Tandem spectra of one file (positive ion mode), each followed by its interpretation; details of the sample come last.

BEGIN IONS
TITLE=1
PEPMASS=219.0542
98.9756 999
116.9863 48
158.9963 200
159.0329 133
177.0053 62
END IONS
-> Likely metal adduct ion. Retention 5.3 min.

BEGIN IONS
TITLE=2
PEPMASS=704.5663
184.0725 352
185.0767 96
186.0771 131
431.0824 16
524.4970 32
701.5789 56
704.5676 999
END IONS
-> Ion formula probably C38H79N3O6P+. This ion alone may not settle the call. Retention 5.3 min.

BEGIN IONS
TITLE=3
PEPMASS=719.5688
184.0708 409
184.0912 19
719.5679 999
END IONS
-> Ion formula probably C39H80N2O7P+. This scan alone may not settle the call. Retention 5.3 min.

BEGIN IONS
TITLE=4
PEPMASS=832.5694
74.0974 10 C4H12N+
184.0730 229 C5H15NO4P+
222.0874 11
354.1304 20 C13H25NO8P+
438.2264 20
563.3585 49
576.3657 25 C29H55NO8P+
607.4238 23 C35H59O8+
632.4350 29
636.4039 15
636.4271 17 C32H63NO9P+
645.4022 10
646.4352 15
647.4489 146 C31H68O11P+
674.4461 15
676.4481 51
676.4685 15
687.4773 108
689.5074 13
716.4839 21 C38H71NO9P+
774.5658 55 C42H81NO9P+ (C2H2O2 lost)
832.5691 999 C44H83NO11P+ (precursor)
END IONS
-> Ion formula probably C44H83NO11P+. This scan alone may not settle the call. Retention 5.5 min.
Candidates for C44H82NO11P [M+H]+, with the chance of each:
- p-isopgf2-pc, CCCCCCCCCCCCCCCC(=O)OCC(COP(=O)([O-])OCC[N+](C)(C)C)OC(=O)CCCC=CCC1C(O)CC(O)C1C=CC(O)CCCCC: 12%
- none of these: 88%

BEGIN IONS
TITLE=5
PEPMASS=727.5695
146.9809 29
522.5228 38 C34H68NO2+
544.5042 330
668.4969 552 C36H72NNaO6P+ (C3H9N lost)
727.5700 999 C39H81N2NaO6P+ (precursor)
END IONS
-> Likely formula C39H81N2O6P ([M+Na]+, ion C39H81N2NaO6P+). Class: Sphingolipids. This scan alone may not settle the call. Retention 6.1 min.

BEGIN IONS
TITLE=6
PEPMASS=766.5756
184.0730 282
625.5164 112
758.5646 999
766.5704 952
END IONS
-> The ion is C44H81NO7P+. Retention 6.3 min.

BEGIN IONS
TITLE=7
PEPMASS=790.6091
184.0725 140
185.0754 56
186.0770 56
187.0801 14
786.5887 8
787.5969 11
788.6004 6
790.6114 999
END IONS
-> Ion formula probably C45H86NNaO6P+. This ion alone may not settle the call. Retention 6.9 min.

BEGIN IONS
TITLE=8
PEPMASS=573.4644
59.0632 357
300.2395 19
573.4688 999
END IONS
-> Ion formula probably C35H66KO3+. This ion alone may not settle the call. Retention 7.4 min.

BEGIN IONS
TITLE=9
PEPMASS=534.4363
56.0221 43
116.0251 77
143.0187 189
144.0184 161
145.0130 215
330.2217 270
331.2161 249 C20H29NO3+•
409.0909 58
439.1198 150
515.7527 65
516.4252 150 C30H54N5O2+ (H2O lost)
517.2908 43
517.4127 999 C30H53N4O3+ (NH3 lost)
517.4467 119
END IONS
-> Ion formula probably C30H56N5O3+. Retention 7.4 min.
Candidates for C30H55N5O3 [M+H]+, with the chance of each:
- CCCCCCCCCCCCNCC(O)CCCCCCCCCn1c(=O)c2c(ncn2C)n(C)c1=O: 32%
- none of these: 68%

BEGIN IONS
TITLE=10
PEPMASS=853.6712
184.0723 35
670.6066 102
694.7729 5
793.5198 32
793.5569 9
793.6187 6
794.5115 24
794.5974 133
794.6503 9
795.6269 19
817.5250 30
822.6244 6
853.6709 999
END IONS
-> Ion formula probably C47H95N2NaO7P+. This ion alone may not settle the call. Retention 7.5 min.

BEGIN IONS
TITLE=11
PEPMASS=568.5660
266.2877 84
284.2925 189
302.3129 44
532.5516 72
550.5542 999 C36H72NO2+ (H2O lost)
568.5671 831 C36H74NO3+ (precursor)
END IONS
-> Likely formula C36H73NO3 ([M+H]+, ion C36H74NO3+). This scan alone may not settle the call. Retention 7.7 min.

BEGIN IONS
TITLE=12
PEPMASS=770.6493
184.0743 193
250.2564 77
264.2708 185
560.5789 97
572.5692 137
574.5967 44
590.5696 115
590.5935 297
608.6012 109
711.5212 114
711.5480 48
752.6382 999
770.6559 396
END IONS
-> Precursor loses H2O to 752.6382, C6H10O5 to 608.6012. Formula: undetermined. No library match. Retention 7.7 min.

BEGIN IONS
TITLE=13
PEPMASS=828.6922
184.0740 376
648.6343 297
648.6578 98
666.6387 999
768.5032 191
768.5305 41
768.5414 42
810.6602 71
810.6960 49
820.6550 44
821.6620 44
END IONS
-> Precursor loses C6H10O5 to 666.6387, C6H12O6 to 648.6343. Formula: undetermined. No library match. Retention 7.7 min.

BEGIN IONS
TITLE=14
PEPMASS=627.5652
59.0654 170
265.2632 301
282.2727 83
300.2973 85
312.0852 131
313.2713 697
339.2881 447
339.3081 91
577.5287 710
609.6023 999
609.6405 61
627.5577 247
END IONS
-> The ion is C37H75N2O5+. This ion alone may not settle the call. Retention 8.0 min.

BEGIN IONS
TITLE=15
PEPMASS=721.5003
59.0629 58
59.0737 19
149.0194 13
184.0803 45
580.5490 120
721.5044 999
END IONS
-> Ion formula probably C44H70N2O4P+. This ion alone may not settle the call. Retention 8.0 min.

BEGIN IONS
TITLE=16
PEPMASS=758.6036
184.0734 320 C5H15NO4P+
617.5851 999 C41H77O3+
END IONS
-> Ion formula probably C43H85NO7P+. Class: Glycerophospholipids. Retention 8.0 min.

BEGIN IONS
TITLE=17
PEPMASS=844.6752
184.0740 174 C5H15NO4P+
243.0772 16 C11H16O4P+
351.1292 28
407.1975 26 C22H32O5P+
664.6603 215 C43H86NO3+
682.6678 379 C43H88NO4+
786.5950 50
827.6602 40
844.6799 999 C48H95NO8P+ (precursor)
END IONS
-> Likely formula C48H94NO8P ([M+H]+, ion C48H95NO8P+). This scan alone may not settle the call. Retention 8.4 min.

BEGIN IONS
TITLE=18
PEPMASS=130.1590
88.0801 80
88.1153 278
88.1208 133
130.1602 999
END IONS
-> The ion is C8H20N+. Retention 8.4 min.

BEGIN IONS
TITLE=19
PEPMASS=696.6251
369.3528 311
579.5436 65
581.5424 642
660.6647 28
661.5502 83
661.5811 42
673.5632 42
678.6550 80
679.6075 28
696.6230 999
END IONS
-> The ion is C44H83NNaO3+. This ion alone may not settle the call. Retention 8.6 min.

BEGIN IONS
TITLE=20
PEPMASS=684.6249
149.1355 10
189.1595 15
191.1747 11
221.0884 14
231.2112 16 C17H27+
259.2427 14 C19H31+
263.2399 14
281.2502 12
287.2735 15 C21H35+
341.0191 44
355.0684 21
369.3510 258
387.3585 25 C25H48NaO+
429.0856 33
620.6246 16
649.5823 43
666.6458 22
684.6259 999 C43H83NNaO3+ (precursor)
END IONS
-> A weak lead: Cer 43:2;O2, C43H83NO3, [M+Na]+. This ion alone may not settle the call. Retention 8.7 min.

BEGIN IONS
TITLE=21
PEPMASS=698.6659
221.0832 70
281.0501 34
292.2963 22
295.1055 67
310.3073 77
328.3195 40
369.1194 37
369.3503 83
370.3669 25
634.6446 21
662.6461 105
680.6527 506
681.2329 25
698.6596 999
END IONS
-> Precursor loses 2 H2O to 662.6461. Formula candidates: C43H88NO5+, score 0.96. The first would be C43H87NO5 as [M+H]+. If C43H88NO5+: peaks explained: 680.6527 C43H86NO4+, 662.6461 C43H84NO3+, 370.3669 C23H48NO2+, 369.3503 C27H45+, 328.3195 C20H42NO2+. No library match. Retention 8.7 min.

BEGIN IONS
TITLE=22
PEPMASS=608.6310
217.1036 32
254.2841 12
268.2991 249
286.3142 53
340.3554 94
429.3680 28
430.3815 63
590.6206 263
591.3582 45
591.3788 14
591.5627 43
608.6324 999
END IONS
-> Precursor loses H2O to 590.6206. Formula candidates: C40H82NO2+, score 0.95. The first would be C40H81NO2 as [M+H]+. If C40H82NO2+: peaks explained: 590.6206 C40H80NO+, 340.3554 C22H46NO+, 268.2991 C18H38N+, 254.2841 C17H36N+. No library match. Retention 9.0 min.

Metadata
Run type: pooled QC
Data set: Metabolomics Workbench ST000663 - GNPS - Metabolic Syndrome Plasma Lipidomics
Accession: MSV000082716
